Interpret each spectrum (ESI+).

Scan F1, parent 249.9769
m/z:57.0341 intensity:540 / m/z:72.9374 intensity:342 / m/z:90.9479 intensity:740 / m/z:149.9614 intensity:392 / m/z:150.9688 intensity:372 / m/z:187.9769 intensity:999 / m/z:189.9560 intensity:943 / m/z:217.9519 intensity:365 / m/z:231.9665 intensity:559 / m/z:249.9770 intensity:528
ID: Likely inorganic or metal-containing ion. (p = 0.65). tR 0.7 min.

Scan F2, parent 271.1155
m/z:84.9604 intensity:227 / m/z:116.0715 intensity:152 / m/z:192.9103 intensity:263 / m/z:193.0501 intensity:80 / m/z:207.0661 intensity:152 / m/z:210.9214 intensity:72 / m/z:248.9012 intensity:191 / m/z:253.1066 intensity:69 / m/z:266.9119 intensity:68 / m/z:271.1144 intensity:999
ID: Likely inorganic or metal-containing ion. This scan alone may not settle the call. (p = 0.78). tR 0.7 min.

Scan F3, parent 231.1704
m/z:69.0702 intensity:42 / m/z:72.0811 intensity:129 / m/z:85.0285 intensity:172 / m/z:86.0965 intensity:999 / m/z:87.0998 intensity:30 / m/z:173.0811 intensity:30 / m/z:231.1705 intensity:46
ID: Tentatively H-Ile-Val-OH, CCC(C)C(N)C(=O)NC(C(=O)O)C(C)C or a related isomer (C11H22N2O3, [M+H]+). Likely class: Carboxylic acids and derivatives. (p = 0.51). tR 0.7 min.
Structure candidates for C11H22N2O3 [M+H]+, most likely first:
H-Ile-Val-OH, CCC(C)C(N)C(=O)NC(C(=O)O)C(C)C: 0.51
Leucylvaline, CC(C)CC(N)C(=O)NC(C(=O)O)C(C)C: 0.06
other: 0.43
Annotated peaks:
69.0702 C5H9+
72.0811 C4H10N+
85.0285 C4H5O2+
86.0965 C5H12N+
231.1705 precursor

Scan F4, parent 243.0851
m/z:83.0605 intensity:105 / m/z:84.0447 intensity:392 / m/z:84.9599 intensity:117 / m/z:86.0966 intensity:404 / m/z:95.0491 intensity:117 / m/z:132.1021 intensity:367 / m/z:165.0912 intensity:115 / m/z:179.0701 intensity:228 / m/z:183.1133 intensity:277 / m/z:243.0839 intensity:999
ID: Mass differences fit CH2O2 + H2O to 179.0701. Small ions: 84.0447 C4H6NO+, 83.0605 C4H7N2+. Often a marker: 84.0447 (glutamate or glutamine fragment); isomers are possible. tR 0.8 min.

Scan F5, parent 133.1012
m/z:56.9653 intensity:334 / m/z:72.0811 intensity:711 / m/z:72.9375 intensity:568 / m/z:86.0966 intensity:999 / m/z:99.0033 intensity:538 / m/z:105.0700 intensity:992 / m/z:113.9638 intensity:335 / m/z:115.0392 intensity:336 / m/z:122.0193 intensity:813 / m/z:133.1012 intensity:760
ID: Mass differences fit C2H4 to 105.0700. Small ions: 105.0700 C8H9+. tR 0.8 min.

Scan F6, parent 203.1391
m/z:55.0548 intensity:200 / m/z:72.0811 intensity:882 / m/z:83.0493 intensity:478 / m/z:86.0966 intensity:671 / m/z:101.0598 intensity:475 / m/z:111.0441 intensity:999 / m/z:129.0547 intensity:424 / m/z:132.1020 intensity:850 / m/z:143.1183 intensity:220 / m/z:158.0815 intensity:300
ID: Likely formula C9H18N2O3 ([M+H]+, ion C9H19N2O3+). (p = 0.82). tR 0.9 min.
Annotated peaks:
55.0548 C4H7+
72.0811 C4H10N+
83.0493 C5H7O+
86.0966 C5H12N+
101.0598 C5H9O2+
111.0441 C6H7O2+
129.0547 C6H9O3+
132.1020 C6H14NO2+
143.1183 C7H15N2O+
158.0815 C7H12NO3+

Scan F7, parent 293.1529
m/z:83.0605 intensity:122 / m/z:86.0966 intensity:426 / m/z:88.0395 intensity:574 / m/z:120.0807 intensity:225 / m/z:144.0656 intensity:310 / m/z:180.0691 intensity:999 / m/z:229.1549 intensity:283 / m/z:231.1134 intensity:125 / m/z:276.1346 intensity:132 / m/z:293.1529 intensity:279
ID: Likely formula C12H24N2O4S ([M+H]+, ion C12H25N2O4S+). (p = 0.89). tR 0.9 min.
Annotated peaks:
83.0605 C4H7N2+
86.0966 C5H12N+
88.0395 C3H6NO2+
120.0807 C8H10N+
144.0656 C6H10NO3+
180.0691 C6H14NO3S+
229.1549 C11H21N2O3+
293.1529 precursor

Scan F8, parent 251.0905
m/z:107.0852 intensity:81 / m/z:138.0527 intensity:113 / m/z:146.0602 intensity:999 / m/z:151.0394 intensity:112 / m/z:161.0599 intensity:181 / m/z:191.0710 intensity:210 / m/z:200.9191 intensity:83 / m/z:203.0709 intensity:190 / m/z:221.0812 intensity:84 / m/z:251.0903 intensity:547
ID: Small ions: 107.0852 C8H11+. tR 1.0 min.

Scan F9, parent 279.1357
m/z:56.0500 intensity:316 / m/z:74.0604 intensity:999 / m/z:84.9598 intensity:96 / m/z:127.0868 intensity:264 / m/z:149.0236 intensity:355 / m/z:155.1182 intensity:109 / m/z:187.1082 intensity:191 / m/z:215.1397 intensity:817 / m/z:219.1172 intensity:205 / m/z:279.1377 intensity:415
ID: Candidate ion formulas, none certain: C11H23N2O4S+ (73% of fragment height). If right, neutral C11H22N2O4S, [M+H]+. Under C11H23N2O4S+: assigned ions: 219.1172 C9H19N2O2S+, 215.1397 C10H19N2O3+, 187.1082 C8H15N2O3+, 155.1182 C8H15N2O+, 149.0236 C8H5O3+, 127.0868 C6H11N2O+, 74.0604 C3H8NO+, 56.0500 C3H6N+. tR 1.0 min.

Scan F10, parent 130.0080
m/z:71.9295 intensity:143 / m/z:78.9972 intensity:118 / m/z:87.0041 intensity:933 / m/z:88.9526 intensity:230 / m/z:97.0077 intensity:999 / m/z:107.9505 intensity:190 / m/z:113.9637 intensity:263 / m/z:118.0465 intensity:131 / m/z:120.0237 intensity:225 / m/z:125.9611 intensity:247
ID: No confident match or formula. tR 1.0 min.

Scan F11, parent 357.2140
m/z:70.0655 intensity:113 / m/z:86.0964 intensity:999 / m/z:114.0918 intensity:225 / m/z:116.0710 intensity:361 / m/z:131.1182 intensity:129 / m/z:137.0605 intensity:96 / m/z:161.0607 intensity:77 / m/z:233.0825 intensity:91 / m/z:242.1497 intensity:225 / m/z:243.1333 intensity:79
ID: Ion formula probably C16H29N4O5+. (p = 0.51). tR 1.0 min.
Structure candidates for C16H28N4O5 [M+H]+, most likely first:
Leu-Gln-Pro, CC(C)CC(N)C(=O)NC(CCC(N)=O)C(=O)N1CCCC1C(=O)O: 0.30
Ile-Gln-Pro, CCC(C)C(N)C(=O)NC(CCC(N)=O)C(=O)N1CCCC1C(=O)O: 0.03
other: 0.67
Annotated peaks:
70.0655 C4H8N+
86.0964 C5H12N+
114.0918 C6H12NO+
116.0710 C5H10NO2+
131.1182 C6H15N2O+
137.0605 C8H9O2+
161.0607 C10H9O2+
242.1497 C11H20N3O3+
243.1333 C11H19N2O4+

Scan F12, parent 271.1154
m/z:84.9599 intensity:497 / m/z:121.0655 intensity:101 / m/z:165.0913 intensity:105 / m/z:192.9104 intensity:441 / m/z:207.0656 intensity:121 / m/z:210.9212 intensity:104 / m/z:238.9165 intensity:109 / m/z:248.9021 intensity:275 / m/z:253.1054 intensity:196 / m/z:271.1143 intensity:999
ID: Mass differences fit H2O to 253.1054. Small ions: 121.0655 C8H9O+. tR 1.1 min.

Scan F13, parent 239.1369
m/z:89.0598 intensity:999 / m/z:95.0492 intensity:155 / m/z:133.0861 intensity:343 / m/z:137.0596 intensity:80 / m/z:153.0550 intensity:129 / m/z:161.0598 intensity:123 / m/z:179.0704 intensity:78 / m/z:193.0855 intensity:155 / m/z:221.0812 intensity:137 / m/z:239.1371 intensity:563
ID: Ion formula probably C10H20N2NaO3+. This ion alone may not settle the call. (p = 0.56). tR 1.1 min.
Annotated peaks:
89.0598 C4H9O2+
95.0492 C6H7O+
137.0596 C8H9O2+
239.1371 precursor

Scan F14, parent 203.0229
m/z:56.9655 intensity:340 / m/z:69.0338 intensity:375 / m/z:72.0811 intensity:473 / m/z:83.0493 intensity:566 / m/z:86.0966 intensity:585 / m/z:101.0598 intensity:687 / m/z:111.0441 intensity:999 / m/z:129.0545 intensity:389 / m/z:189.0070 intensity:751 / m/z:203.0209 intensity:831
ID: Mass differences fit C6H10O4 to 56.9655. Small ions: 111.0441 C6H7O2+, 83.0493 C5H7O+, 69.0338 C4H5O+. tR 1.2 min.

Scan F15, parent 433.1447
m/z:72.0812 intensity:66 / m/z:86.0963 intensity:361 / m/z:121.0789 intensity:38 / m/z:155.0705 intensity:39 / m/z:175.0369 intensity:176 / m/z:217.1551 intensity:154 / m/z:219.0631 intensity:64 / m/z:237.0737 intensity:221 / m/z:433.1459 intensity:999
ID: Small ions: 155.0705 C8H11O3+, 86.0963 C5H12N+, 72.0812 C4H10N+. Often a marker: 86.0963 (leucine or isoleucine immonium); isomers are possible. Candidate ion formulas, none certain: C18H29N2O6S2+ (100% of fragment height). tR 1.2 min.

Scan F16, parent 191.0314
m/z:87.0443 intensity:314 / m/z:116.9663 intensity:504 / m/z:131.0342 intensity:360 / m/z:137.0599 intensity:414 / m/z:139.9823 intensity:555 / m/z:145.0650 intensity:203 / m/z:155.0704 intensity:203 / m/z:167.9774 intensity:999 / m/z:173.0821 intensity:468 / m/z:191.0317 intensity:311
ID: Ion formula C8H8NaO4+; adduct and structure open. This ion alone may not settle the call. Much of the strong signal is not assigned to this ion. tR 1.2 min.

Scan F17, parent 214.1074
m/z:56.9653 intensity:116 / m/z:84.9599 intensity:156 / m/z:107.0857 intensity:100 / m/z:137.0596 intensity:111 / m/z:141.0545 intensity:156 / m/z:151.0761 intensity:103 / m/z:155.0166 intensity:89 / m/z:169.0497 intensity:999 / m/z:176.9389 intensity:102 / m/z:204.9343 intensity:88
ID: Tentatively Cantharidin, CC12C(=O)OC(=O)C1(C)C1CCC2O1 or a related isomer (C10H12O4, [M+NH4]+). (p = 0.52). tR 1.3 min.
Structure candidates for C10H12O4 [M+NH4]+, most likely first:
Cantharidin, CC12C(=O)OC(=O)C1(C)C1CCC2O1: 0.43
other: 0.57
Annotated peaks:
107.0857 C8H11+
137.0596 C8H9O2+
141.0545 C7H9O3+
151.0761 C9H11O2+
169.0497 C8H9O4+

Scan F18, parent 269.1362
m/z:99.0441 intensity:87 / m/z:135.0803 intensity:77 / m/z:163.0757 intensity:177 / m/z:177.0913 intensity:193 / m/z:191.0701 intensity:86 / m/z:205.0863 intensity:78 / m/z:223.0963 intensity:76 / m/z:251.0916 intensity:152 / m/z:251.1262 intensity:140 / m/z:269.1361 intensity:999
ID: Mass differences fit H2O to 251.1262. Small ions: 99.0441 C5H7O2+. tR 1.3 min.

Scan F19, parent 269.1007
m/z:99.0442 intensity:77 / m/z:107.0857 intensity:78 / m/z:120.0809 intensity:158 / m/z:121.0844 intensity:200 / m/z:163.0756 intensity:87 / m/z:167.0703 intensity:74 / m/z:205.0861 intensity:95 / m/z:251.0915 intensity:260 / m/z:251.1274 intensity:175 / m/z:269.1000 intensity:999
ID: Mass differences fit H2O to 251.0915, CH2O2 + H2O to 205.0861. Small ions: 120.0809 C8H10N+, 107.0857 C8H11+, 99.0442 C5H7O2+. Often a marker: 120.0809 (phenylalanine immonium); isomers are possible. tR 1.4 min.

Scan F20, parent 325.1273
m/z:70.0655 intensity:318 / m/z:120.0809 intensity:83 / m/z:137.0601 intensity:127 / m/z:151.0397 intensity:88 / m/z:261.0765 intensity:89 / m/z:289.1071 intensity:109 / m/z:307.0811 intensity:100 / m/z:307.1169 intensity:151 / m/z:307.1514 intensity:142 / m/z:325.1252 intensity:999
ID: Mass differences fit H2O to 307.1169, 2 H2O to 289.1071. Small ions: 120.0809 C8H10N+, 70.0655 C4H8N+. Often a marker: 120.0809 (phenylalanine immonium), 70.0655 (proline immonium); isomers are possible. tR 1.4 min.

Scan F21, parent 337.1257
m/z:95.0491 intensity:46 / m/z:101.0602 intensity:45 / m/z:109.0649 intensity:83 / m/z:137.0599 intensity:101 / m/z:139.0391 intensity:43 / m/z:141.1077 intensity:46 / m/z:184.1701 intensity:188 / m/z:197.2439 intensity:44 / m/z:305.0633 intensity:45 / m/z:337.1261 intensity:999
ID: Small ions: 139.0391 C7H7O3+, 109.0649 C7H9O+, 101.0602 C5H9O2+. tR 1.4 min.

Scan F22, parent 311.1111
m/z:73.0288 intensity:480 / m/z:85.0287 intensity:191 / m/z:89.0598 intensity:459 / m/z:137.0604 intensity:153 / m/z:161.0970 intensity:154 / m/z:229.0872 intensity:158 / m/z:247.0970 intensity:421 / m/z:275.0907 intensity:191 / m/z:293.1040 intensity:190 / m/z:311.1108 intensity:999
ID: Mass differences fit 2 H2O to 275.0907. Candidate ion formulas, none certain: C15H19O7+ (74% of fragment height). If right, neutral C15H18O7, [M+H]+. Under C15H19O7+: fragment formulas: 275.0907 C15H15O5+, 247.0970 C14H15O4+, 229.0872 C14H13O3+, 161.0970 C11H13O+, 137.0604 C8H9O2+, 89.0598 C4H9O2+, 85.0287 C4H5O2+, 73.0288 C3H5O2+. tR 1.4 min.

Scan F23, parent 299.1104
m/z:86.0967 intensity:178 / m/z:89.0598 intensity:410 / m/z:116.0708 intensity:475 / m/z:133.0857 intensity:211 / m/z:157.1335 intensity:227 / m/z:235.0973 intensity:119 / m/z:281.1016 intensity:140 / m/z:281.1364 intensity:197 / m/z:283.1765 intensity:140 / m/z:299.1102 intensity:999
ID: Small ions: 116.0708 C5H10NO2+, 89.0598 C4H9O2+, 86.0967 C5H12N+. Often a marker: 89.0598 (polyethylene glycol unit), 86.0967 (leucine or isoleucine immonium); isomers are possible. tR 1.4 min.

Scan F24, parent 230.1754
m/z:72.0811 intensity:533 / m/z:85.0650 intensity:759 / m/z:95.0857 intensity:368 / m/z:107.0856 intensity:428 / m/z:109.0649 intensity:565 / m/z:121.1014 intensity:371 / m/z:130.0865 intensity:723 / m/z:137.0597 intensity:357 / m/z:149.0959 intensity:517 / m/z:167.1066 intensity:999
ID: Ion formula probably C12H24NO3+. (p = 0.89). tR 1.4 min.
Annotated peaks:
72.0811 C4H10N+
85.0650 C5H9O+
95.0857 C7H11+
107.0856 C8H11+
109.0649 C7H9O+
130.0865 C6H12NO2+
149.0959 C10H13O+
167.1066 C10H15O2+

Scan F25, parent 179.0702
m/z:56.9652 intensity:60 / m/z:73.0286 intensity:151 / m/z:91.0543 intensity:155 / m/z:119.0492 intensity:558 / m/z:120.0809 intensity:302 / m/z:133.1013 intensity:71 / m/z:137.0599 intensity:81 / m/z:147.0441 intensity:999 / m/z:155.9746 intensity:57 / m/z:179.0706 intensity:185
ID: Mass differences fit CH4O to 147.0441, C2H4O2 to 119.0492. Small ions: 91.0543 C7H7+, 73.0286 C3H5O2+. Often a marker: 91.0543 (benzyl or tropylium); isomers are possible. tR 1.4 min.

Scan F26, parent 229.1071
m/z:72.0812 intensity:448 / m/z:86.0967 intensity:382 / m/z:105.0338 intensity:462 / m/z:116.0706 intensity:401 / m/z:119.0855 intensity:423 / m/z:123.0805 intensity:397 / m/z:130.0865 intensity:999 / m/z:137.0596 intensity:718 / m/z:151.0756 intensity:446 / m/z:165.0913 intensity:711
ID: Mass differences fit CH2O2 + H2O to 165.0913. Small ions: 123.0805 C8H11O+, 119.0855 C9H11+, 86.0967 C5H12N+, 72.0812 C4H10N+. Often a marker: 86.0967 (leucine or isoleucine immonium); isomers are possible. tR 1.4 min.

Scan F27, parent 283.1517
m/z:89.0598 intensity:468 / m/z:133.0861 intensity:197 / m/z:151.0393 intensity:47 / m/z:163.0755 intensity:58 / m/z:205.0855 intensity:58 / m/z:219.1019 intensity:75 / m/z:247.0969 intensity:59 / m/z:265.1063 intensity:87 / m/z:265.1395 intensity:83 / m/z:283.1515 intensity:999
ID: Ion formula probably C13H24NaO5+. This spectrum alone may not be enough to confirm it. (p = 0.69). tR 1.5 min.
Annotated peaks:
89.0598 C4H9O2+
163.0755 C10H11O2+
283.1515 precursor

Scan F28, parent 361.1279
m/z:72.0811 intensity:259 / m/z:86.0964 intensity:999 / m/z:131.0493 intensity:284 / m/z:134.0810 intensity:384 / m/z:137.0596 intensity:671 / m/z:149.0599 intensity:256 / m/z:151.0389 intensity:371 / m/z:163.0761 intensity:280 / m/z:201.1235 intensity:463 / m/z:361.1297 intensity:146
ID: Small ions: 134.0810 C5H12NO3+, 86.0964 C5H12N+, 72.0811 C4H10N+. Often a marker: 86.0964 (leucine or isoleucine immonium); isomers are possible. tR 1.5 min.

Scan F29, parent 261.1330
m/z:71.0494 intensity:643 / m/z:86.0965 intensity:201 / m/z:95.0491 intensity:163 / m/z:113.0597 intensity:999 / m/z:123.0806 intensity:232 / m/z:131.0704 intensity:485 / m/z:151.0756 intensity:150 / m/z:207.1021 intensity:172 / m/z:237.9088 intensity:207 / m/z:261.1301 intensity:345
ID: Mass differences fit 3 H2O to 207.1021. Small ions: 131.0704 C6H11O3+, 123.0806 C8H11O+, 86.0965 C5H12N+, 71.0494 C4H7O+. Often a marker: 86.0965 (leucine or isoleucine immonium); isomers are possible. tR 1.5 min.

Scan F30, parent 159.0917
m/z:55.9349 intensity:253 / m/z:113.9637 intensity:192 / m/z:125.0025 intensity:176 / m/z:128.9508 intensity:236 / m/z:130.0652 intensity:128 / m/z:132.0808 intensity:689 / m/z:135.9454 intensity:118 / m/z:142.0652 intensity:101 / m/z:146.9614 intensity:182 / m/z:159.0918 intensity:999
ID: Ion formula C10H11N2+; adduct and structure open. tR 1.6 min.

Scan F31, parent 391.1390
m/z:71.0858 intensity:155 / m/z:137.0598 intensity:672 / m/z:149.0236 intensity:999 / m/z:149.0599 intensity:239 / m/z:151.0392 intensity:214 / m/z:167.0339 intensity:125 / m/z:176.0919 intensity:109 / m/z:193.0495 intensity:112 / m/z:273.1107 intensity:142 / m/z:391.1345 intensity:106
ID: Reads as calcium adduct ion (CaC14H27N2O8+). (p = 0.50). tR 1.6 min.

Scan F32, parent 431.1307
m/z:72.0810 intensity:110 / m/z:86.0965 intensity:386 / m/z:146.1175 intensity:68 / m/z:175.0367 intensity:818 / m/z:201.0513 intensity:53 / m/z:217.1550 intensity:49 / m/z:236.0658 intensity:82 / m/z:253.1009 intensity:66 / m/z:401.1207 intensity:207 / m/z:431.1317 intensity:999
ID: Mass differences fit CH2O to 401.1207. Small ions: 86.0965 C5H12N+, 72.0810 C4H10N+. Often a marker: 86.0965 (leucine or isoleucine immonium); isomers are possible. Candidate ion formulas, none certain: C18H27N2O6S2+ (97% of fragment height). tR 1.7 min.

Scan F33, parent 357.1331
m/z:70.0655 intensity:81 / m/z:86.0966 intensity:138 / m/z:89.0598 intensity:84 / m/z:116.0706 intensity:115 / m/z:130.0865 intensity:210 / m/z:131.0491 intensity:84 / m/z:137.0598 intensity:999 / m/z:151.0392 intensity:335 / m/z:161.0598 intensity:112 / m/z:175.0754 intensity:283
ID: Small ions: 130.0865 C6H12NO2+, 116.0706 C5H10NO2+, 89.0598 C4H9O2+, 86.0966 C5H12N+, 70.0655 C4H8N+. tR 1.7 min.

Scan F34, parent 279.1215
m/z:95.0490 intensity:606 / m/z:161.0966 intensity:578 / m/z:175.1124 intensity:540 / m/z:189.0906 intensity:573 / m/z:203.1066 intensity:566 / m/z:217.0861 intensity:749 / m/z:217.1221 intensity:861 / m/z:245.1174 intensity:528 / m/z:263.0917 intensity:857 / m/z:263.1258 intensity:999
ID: No annotation. tR 1.7 min.

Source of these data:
Source given for the study: environmental samples
Mass spectrometer: Q Exactive
Preparation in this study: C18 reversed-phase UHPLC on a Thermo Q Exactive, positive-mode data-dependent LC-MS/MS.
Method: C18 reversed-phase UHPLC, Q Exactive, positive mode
Study: EMP 500 Metabolomics
